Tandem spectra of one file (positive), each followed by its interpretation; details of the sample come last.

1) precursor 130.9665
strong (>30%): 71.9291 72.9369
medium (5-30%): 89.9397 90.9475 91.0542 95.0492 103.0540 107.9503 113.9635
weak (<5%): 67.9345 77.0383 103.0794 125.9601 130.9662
Likely inorganic or metal-containing ion. tR 8.5 min.

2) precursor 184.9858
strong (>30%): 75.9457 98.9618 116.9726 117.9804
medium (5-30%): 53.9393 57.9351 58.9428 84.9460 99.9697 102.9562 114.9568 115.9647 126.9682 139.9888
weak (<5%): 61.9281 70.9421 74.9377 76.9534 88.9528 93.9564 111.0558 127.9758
Likely inorganic or metal-containing ion. tR 8.6 min.

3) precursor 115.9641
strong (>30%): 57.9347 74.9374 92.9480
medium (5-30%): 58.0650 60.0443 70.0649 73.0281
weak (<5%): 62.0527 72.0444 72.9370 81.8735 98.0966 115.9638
Probably not a sample metabolite as such: nickel adduct ion, NiC2H4NO+. tR 8.6 min.

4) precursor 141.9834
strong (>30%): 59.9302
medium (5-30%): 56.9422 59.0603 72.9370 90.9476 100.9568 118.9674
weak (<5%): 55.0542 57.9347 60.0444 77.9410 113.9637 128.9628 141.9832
Likely inorganic or metal-containing ion. tR 8.6 min.

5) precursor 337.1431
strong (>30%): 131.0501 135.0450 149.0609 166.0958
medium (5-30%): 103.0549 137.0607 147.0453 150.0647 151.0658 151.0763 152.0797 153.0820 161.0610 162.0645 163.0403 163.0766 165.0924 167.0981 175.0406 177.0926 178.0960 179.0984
Best ion formula, uncertain: C21H21O4+. This ion alone may not settle the call. tR 8.6 min.

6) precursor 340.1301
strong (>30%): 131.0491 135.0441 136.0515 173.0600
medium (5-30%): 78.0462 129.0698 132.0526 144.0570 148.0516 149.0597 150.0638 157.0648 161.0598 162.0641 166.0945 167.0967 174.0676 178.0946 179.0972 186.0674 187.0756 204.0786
Small ions: 129.0698 C10H9+. Tentative formulas, best first: C18H18N3O4+ (97% of fragment height). tR 8.6 min.

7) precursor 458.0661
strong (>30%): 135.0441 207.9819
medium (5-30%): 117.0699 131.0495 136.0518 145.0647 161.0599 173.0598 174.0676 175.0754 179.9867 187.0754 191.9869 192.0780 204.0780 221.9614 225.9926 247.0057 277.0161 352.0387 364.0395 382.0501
Tentative formulas, best first: C20H16N3O8S+ (100% of fragment height). If right, neutral C20H15N3O8S, [M+H]+. Assuming C20H16N3O8S+: main product ions: 364.0395 C18H10N3O4S+, 352.0387 C17H10N3O4S+, 277.0161 C13H9O5S+, 247.0057 C12H7O4S+, 187.0754 C12H11O2+, 175.0754 C11H11O2+, 173.0598 C11H9O2+, 161.0599 C10H9O2+, 145.0647 C10H9O+, 135.0441 C8H7O2+, 131.0495 C9H7O+, 117.0699 C9H9+. tR 8.7 min.

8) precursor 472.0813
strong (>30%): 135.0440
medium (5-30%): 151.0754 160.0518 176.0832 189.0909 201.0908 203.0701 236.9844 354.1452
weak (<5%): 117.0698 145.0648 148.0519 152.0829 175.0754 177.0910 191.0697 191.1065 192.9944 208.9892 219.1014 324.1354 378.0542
Small ions: 151.0754 C9H11O2+. Tentative formulas, best first: C21H18N3O8S+ (95% of fragment height). tR 8.7 min.

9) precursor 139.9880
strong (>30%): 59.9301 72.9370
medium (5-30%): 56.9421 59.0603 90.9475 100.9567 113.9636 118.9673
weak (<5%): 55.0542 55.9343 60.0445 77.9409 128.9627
Likely inorganic or metal-containing ion. tR 8.7 min.

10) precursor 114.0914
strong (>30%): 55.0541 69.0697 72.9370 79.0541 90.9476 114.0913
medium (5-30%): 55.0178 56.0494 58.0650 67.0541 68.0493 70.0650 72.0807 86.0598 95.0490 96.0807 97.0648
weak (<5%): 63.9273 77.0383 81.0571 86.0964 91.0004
Likely formula C6H11NO ([M+H]+, ion C6H12NO+). tR 8.7 min.
Possible structures (probability): Caprolactam, OC1=NCCCCC1 as [M+H]+ (0.12); Aminocaproic acid, NCCCCCC(=O)O as [M+H-H2O]+ (0.04); Leucine, CC(C)CC(N)C(=O)O as [M+H-H2O]+ (0.04); 3-iminohexan-2-one, CCCC(=N)C(C)=O as [M+H]+ (0.03); other (0.77)
Fragment ions: 55.0178 C3H3O+ (loss of C3H9N); 55.0541 C4H7+ (loss of C2H5NO); 56.0494 C3H6N+ (loss of C3H6O); 58.0650 C3H8N+ (loss of C3H4O); 67.0541 C5H7+ (loss of CH5NO); 68.0493 C4H6N+ (loss of C2H6O); 69.0697 C5H9+ (loss of CH3NO); 70.0650 C4H8N+ (loss of C2H4O); 72.0807 C4H10N+ (loss of C2H2O); 79.0541 C6H7+ (loss of H2O + NH3); 86.0598 C4H8NO+ (loss of C2H4); 86.0964 C5H12N+ (loss of CO); 96.0807 C6H10N+ (loss of H2O); 97.0648 C6H9O+ (loss of NH3); 114.0913 C6H12NO+ precursor

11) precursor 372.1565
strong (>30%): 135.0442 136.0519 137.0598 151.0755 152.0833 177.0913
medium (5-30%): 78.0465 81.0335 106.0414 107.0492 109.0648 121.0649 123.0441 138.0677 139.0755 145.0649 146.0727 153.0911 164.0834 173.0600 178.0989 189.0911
Small ions: 153.0911 C9H13O2+, 151.0755 C9H11O2+, 139.0755 C8H11O2+, 137.0598 C8H9O2+, 123.0441 C7H7O2+, 121.0649 C8H9O+, 109.0648 C7H9O+, 107.0492 C7H7O+, 81.0335 C5H5O+. Tentative formulas, best first: C19H22N3O5+ (100% of fragment height); C17H27NO6P+ (100% of fragment height). tR 8.7 min.

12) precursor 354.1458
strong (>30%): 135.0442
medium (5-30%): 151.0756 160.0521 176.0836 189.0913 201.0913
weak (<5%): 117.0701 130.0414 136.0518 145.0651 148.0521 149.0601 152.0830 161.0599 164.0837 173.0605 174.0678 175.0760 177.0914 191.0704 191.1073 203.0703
Small ions: 151.0756 C9H11O2+. Tentative formulas, best first: C18H25ClNO4+ (100% of fragment height). tR 8.7 min.

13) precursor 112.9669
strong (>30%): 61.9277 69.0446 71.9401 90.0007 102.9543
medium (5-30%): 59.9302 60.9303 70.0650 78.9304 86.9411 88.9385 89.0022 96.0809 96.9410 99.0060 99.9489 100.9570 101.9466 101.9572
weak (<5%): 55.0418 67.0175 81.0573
Likely inorganic or metal-containing ion. tR 8.8 min.

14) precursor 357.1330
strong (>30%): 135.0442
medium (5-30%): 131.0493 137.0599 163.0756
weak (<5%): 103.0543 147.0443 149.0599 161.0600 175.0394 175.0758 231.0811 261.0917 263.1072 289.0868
[M+H]+ of C20H20O6; a weak lead is Haplomyrfolin, COc1cc(CC2COC(=O)C2Cc2ccc3c(c2)OCO3)ccc1O or something close to it. Likely class: Furanoid lignans. tR 8.8 min.
Possible structures for C20H20O6 [M+H]+ (probability): Haplomyrfolin, COc1cc(CC2COC(=O)C2Cc2ccc3c(c2)OCO3)ccc1O (0.25); Pluviatolide, COc1cc(CC2C(=O)OCC2Cc2ccc3c(c2)OCO3)ccc1O (0.04); other (0.71)
Fragment ions: 131.0493 C9H7O+; 135.0442 C8H7O2+; 137.0599 C8H9O2+; 163.0756 C10H11O2+

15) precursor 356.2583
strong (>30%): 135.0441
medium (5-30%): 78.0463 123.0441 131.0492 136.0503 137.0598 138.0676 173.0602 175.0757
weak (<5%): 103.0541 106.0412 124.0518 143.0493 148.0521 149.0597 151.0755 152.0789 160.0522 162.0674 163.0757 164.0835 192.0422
Best ion formula, uncertain: C23H34NO2+. tR 8.8 min.
Fragment ions: 103.0541 C8H7+; 123.0441 C7H7O2+; 131.0492 C9H7O+; 135.0441 C8H7O2+; 137.0598 C8H9O2+; 138.0676 C8H10O2+•; 173.0602 C11H9O2+; 175.0757 C11H11O2+

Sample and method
Source: Piper
MS platform: Orbitrap ID-X
Preparation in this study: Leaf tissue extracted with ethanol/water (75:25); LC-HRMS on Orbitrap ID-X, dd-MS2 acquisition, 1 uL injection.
Extract: ethanol/water 75:25
Material: leaf
Method: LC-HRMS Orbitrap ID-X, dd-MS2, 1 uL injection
Dataset: Piper Plants LC-HRMS Screening
